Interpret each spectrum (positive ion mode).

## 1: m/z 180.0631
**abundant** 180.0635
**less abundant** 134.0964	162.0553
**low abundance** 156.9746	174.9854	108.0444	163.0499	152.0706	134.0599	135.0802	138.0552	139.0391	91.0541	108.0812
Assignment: Composition C7H11NNaO3+; not identified further. This ion alone may not settle the call. RT = 31 s

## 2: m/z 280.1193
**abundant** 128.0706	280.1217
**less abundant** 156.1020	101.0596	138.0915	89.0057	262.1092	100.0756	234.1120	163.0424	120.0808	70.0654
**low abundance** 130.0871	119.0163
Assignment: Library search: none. No formula scored well. Neutral losses: H2O to 262.1092. Low-mass fragments fit 156.1020 C8H14NO2+, 138.0915 C8H12NO+, 128.0706 C6H10NO2+, 120.0808 C8H10N+, 101.0596 C5H9O2+, 100.0756 C5H10NO+, 70.0654 C4H8N+. RT = 29 s

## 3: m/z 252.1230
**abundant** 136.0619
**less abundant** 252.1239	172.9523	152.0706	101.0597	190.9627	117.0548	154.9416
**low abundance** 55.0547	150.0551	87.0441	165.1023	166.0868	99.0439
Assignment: Ion formula probably C13H18NO4+. This scan alone may not settle the call. RT = 28 s

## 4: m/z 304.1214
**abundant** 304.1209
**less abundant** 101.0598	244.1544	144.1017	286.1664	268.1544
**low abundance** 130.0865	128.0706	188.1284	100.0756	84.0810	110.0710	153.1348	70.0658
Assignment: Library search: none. Formula candidates: C13H22NO5S+ 0.78. Top candidate: [M+H]+ of C13H21NO5S. Assuming C13H22NO5S+: peaks explained: 244.1544 C12H22NO4+, 188.1284 C9H18NO3+, 144.1017 C7H14NO2+, 130.0865 C6H12NO2+, 128.0706 C6H10NO2+, 101.0598 C5H9O2+, 100.0756 C5H10NO+, 84.0810 C5H10N+, 70.0658 C4H8N+. RT = 28 s

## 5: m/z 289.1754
**abundant** 144.1019 [C7H14NO2+]
**less abundant** 154.0862 [C8H12NO2+]	126.0913 [C7H12NO+]	289.1766 [C13H25N2O5+ (precursor)]	101.0598 [C5H9O2+]	98.0964 [C6H12N+]
**low abundance** 100.0760 [C5H10NO+]	84.0809 [C5H10N+]	142.0862 [C7H12NO2+]	70.0656 [C4H8N+]	130.0859 [C6H12NO2+]	82.0651 [C5H8N+]
Assignment: Ion formula probably C13H25N2O5+. RT = 30 s

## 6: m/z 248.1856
**abundant** 248.1859 [C12H26NO4+ (precursor)]
**less abundant** 231.0764	118.0862 [C5H12NO2+]	101.0599 [C5H9O2+]	230.1752 [C12H24NO3+ (loss of H2O)]	100.0757 [C5H10NO+]	95.0855 [C7H11+]	188.1282 [C9H18NO3+ (loss of C3H8O)]
**low abundance** 174.1118 [C8H16NO3+ (loss of C4H10O)]	113.0710	84.0808 [C5H10N+]	137.0597	102.0555 [C4H8NO2+]	86.0966 [C5H12N+]
Assignment: Composition C12H26NO4+; not identified further. RT = 31 s

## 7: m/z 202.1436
**abundant** 202.1437 [C10H20NO3+ (precursor)]
**less abundant** 130.0864 [C6H12NO2+ (loss of C4H8O)]	146.0811 [C6H12NO3+ (loss of C4H8)]	178.9696	112.0756 [C6H10NO+ (loss of C4H10O2)]	84.0810 [C5H10N+]	142.0864 [C7H12NO2+ (loss of C3H8O)]	142.1225 [C8H16NO+ (loss of C2H4O2)]	184.1335 [C10H18NO2+ (loss of H2O)]	101.0599 [C5H9O2+]
**low abundance** 100.0757 [C5H10NO+]	156.1385 [C9H18NO+ (loss of CH2O2)]	102.0913 [C5H12NO+]	86.0965 [C5H12N+]
Assignment: Likely formula C10H19NO3 ([M+H]+, ion C10H20NO3+). RT = 30 s.
Structure candidates for C10H19NO3 [M+H]+, most likely first: 0.30 CC(=O)CC(C)NC(C(=O)O)C(C)C; 0.70 none of these

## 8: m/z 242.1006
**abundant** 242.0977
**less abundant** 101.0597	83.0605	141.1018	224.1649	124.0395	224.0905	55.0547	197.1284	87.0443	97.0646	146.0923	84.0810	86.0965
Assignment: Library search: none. No formula scored well. Neutral losses: H2O to 224.0905. Low-mass fragments fit 146.0923 C5H12N3O2+, 124.0395 C6H6NO2+, 101.0597 C5H9O2+, 97.0646 C6H9O+, 87.0443 C4H7O2+, 86.0965 C5H12N+, 84.0810 C5H10N+, 83.0605 C4H7N2+, 55.0547 C4H7+. RT = 31 s

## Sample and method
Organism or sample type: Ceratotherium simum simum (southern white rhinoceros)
MS platform: Q Exactive
Method: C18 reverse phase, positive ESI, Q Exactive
Latitude and longitude as deposited: 32.88 N, 117.23 W
Extract: methanol-water (1:1)
Setting: zoo
Material: feces
Sex: female
Health: healthy
Project: SD Zoo - Rhino fecal samples 2019
Accession: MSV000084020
